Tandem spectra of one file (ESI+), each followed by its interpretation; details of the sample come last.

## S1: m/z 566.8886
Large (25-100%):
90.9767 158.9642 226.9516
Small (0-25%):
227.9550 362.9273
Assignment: Reads as inorganic or metal-containing ion. RT 8.3 min.

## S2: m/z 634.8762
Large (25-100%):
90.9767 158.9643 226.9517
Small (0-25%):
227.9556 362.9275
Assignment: Reads as inorganic or metal-containing ion. RT 8.3 min.

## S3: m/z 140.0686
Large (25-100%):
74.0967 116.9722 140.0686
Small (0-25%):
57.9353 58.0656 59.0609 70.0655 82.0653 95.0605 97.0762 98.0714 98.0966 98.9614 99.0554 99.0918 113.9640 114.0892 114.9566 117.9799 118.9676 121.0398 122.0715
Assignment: By mass alone: 98.0714 C4H8N3+, 70.0655 C4H8N+, 59.0609 C2H7N2+, 58.0656 C3H8N+. No formula scored well. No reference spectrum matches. RT 8.3 min.

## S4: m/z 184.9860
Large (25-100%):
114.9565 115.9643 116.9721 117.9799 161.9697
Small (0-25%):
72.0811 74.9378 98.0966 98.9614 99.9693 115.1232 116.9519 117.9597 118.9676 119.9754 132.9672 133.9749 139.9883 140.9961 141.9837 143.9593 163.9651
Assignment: Reads as inorganic or metal-containing ion. This scan alone may not settle the call. RT 8.3 min.

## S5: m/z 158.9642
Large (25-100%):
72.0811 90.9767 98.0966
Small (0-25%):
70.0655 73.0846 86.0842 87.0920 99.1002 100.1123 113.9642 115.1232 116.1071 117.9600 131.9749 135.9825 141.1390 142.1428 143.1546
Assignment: Reads as inorganic or metal-containing ion. This scan alone may not settle the call. RT 8.3 min.

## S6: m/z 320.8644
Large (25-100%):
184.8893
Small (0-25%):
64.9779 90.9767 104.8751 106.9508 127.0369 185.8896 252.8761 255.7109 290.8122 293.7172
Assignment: Reads as inorganic or metal-containing ion. RT 8.3 min.

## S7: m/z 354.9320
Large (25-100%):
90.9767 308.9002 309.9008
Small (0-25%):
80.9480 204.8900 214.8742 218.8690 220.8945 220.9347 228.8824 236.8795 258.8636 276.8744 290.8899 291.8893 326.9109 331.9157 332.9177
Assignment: Reads as inorganic or metal-containing ion. RT 8.3 min.

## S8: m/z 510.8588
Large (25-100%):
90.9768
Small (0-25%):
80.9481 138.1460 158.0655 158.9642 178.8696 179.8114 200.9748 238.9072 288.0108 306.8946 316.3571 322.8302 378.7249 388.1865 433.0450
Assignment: Reads as inorganic or metal-containing ion. RT 8.3 min.

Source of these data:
Mass spectrometer: Q Exactive
Sample metadata: run type: blank
Title: U19 T1000 Serum Untargeted Metabolomics
Tags: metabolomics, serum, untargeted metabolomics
